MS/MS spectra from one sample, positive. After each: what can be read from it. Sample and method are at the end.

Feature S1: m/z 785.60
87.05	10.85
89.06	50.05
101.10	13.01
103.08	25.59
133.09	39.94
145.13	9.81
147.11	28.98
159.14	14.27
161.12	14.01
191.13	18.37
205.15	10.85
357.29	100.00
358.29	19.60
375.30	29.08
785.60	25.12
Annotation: Ion formula C48H81O8+; adduct and structure open. This scan alone may not settle the call. The spectrum may be mixed. Eluted at 3.2 min. CE 20.

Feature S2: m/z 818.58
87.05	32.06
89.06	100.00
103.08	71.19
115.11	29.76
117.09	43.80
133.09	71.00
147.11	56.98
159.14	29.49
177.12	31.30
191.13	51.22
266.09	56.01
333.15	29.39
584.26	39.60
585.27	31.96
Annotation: Ion formula probably C40H84NO15+. This spectrum alone may not be enough to confirm it. The spectrum may be mixed. Eluted at 3.7 min. CE 20.

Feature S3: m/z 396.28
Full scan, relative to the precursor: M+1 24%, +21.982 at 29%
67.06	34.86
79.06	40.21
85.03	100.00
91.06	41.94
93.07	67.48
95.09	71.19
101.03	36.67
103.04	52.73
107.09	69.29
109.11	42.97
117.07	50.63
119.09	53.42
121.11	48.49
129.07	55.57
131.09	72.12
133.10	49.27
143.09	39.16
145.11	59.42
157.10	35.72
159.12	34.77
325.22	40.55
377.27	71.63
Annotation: Ion formula probably C22H38NO5+. This scan alone may not settle the call. Eluted at 2.8 min. CE 20.

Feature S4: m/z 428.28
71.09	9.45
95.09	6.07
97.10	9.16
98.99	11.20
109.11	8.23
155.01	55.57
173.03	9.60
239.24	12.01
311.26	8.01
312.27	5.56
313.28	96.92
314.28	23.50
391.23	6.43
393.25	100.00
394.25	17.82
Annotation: Ion formula probably C19H43NO7P+. This ion alone may not settle the call. Eluted at 4.5 min. CE 20.

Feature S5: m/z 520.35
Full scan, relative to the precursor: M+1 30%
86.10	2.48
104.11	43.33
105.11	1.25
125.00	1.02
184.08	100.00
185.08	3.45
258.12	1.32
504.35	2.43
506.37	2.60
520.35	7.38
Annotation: Ion formula C26H51NO7P+; adduct and structure open. Eluted at 4.5 min. CE 20.

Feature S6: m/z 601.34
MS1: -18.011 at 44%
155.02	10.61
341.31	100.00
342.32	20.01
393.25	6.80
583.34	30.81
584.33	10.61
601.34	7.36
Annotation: Ion formula C27H54O12P+; adduct and structure open. Eluted at 4.7 min. CE 20.

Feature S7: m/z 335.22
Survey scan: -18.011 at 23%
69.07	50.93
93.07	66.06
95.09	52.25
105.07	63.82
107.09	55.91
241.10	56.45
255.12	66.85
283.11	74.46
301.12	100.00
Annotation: Ion formula probably C20H31O4+. This spectrum alone may not be enough to confirm it. Eluted at 2.9 min. CE 20.

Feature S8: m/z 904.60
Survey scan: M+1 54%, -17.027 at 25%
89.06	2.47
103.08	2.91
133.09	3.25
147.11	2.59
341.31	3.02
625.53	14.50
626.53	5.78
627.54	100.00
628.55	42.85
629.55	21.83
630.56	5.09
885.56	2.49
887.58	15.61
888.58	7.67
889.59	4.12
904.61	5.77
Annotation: Ion formula C47H87NO13P+; adduct and structure open. Likely class: Glycerophospholipids. This scan alone may not settle the call. Estimated probability 0.95. Eluted at 2.6 min. CE 20.

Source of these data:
Species: Homo sapiens
Acquired on: Bruker Impact II QqTOF
This injection: clinical group: compensated NAFLD-related cirrhosis; method: HILIC; SeQuant ZIC-pHILIC Column; Bruker Impact II QqTOF; material: serum; chromatography: HILIC; SeQuant ZIC-pHILIC Column
Title: Cirrhosis-related metabolomics study
